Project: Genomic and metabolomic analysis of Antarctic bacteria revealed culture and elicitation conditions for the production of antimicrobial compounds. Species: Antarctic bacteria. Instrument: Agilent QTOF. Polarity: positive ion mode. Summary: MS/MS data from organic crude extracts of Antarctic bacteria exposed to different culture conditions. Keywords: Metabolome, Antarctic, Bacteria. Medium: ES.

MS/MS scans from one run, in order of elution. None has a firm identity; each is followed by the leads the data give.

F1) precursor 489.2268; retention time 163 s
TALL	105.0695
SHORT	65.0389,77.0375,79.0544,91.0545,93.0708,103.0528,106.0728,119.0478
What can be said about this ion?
By mass alone: 91.0545 C7H7+, 79.0544 C6H7+. Formula: undetermined. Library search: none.

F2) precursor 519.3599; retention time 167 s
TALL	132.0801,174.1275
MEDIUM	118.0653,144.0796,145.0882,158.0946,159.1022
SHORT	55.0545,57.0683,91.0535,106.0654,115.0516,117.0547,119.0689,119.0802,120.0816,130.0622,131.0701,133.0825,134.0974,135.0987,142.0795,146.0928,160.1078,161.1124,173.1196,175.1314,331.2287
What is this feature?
By mass alone: 174.1275 C12H16N+, 118.0653 C8H8N+, 106.0654 C7H8N+. Formula: undetermined. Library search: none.

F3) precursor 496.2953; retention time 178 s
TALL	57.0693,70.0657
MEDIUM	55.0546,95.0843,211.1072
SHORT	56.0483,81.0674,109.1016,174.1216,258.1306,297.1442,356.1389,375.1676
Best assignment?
Ion formula probably C28H44NNaO3P+. This ion alone may not settle the call. Confidence 0.78.
Annotated peaks: 55.0546 = C4H7+; 56.0483 = C3H6N+; 57.0693 = C4H9+; 70.0657 = C4H8N+; 109.1016 = C8H13+; 356.1389 = C18H24NNaO3P+

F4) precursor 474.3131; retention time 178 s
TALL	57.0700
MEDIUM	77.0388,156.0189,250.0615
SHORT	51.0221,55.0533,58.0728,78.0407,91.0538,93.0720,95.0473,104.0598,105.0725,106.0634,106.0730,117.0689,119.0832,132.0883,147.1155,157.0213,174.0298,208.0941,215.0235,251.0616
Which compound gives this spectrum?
Ion formula probably C28H45NO3P+. Confidence 0.79.
Candidates for C28H44NO3P [M+H]+, with the chance of each: CC(C)(C)c1ccc(OP(N)(=O)Oc2ccc(C(C)(C)C)cc2C(C)(C)C)c(C(C)(C)C)c1 (in silico) (15%); other (85%)
Annotated peaks: 57.0700 = C4H9+; 77.0388 = C6H5+; 91.0538 = C7H7+; 117.0689 = C9H9+; 147.1155 = C11H15+; 174.0298 = C6H9NO3P+; 250.0615 = C12H13NO3P+

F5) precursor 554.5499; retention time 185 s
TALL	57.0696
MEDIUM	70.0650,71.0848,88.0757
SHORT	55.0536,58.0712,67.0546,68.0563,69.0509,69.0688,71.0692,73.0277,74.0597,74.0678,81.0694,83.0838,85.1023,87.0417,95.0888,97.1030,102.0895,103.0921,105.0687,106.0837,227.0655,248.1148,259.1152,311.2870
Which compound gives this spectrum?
Ion formula probably C35H72NO3+. Confidence 0.88.
Annotated peaks: 55.0536 = C4H7+; 57.0696 = C4H9+; 71.0848 = C5H11+; 73.0277 = C3H5O2+; 81.0694 = C6H9+; 83.0838 = C6H11+; 85.1023 = C6H13+; 105.0687 = C8H9+

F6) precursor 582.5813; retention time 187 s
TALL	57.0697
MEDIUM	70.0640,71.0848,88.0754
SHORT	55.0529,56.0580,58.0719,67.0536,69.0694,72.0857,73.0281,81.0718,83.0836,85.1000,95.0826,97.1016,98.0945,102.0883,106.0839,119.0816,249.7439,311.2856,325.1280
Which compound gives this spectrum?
Tentative formulas, best first: C37H76NO3+, score 0.71. Top candidate: [M+H]+ of C37H75NO3. Assuming C37H76NO3+: assigned ions: 88.0754 C4H10NO+, 85.1000 C6H13+, 71.0848 C5H11+, 70.0640 C4H8N+, 69.0694 C5H9+, 67.0536 C5H7+, 57.0697 C4H9+, 55.0529 C4H7+. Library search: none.

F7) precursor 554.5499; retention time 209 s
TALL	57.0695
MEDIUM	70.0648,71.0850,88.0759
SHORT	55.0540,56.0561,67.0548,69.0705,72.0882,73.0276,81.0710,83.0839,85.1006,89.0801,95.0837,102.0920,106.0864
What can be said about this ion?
Ion formula probably C35H72NO3+. Confidence 0.88.
Annotated peaks: 55.0540 = C4H7+; 57.0695 = C4H9+; 69.0705 = C5H9+; 71.0850 = C5H11+; 85.1006 = C6H13+; 95.0837 = C7H11+
